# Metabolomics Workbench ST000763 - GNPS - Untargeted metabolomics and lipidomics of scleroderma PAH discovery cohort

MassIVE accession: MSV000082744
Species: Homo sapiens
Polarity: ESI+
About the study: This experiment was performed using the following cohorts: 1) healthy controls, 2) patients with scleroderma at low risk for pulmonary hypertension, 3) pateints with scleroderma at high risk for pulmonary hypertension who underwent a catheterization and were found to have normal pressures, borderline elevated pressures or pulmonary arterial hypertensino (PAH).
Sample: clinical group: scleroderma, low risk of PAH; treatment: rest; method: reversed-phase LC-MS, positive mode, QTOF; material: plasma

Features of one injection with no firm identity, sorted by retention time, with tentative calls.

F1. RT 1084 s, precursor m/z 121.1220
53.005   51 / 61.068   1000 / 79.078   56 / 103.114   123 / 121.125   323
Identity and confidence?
Ion formula probably C6H17O2+. Much of the strong signal is not assigned to this ion.

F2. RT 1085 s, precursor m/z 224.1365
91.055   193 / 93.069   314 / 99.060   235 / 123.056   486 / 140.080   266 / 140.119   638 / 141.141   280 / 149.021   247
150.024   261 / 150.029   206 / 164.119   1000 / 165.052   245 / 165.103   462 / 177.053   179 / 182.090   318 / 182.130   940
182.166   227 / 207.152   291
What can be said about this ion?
Neutral losses: C3H6 to 182.090. Formula: undetermined. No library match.

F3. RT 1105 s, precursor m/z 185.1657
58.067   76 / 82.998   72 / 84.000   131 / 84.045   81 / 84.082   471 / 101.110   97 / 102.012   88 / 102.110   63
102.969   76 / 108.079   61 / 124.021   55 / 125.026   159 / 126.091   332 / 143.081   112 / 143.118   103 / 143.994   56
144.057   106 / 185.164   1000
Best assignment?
Ion formula probably C10H21N2O+.

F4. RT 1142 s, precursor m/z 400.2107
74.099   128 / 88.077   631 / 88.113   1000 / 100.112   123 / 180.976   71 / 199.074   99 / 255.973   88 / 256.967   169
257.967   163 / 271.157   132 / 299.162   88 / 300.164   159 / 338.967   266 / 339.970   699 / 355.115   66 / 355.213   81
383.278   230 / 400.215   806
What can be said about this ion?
Fragments with one fitting formula: 100.112 C6H14N+, 88.113 C5H14N+. Formula: undetermined. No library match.

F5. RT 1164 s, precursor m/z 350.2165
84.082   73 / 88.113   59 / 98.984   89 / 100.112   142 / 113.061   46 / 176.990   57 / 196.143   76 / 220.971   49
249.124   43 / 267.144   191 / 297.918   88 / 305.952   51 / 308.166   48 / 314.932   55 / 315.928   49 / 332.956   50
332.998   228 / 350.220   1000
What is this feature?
Fragments with one fitting formula: 100.112 C6H14N+, 88.113 C5H14N+. Formula: undetermined. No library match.
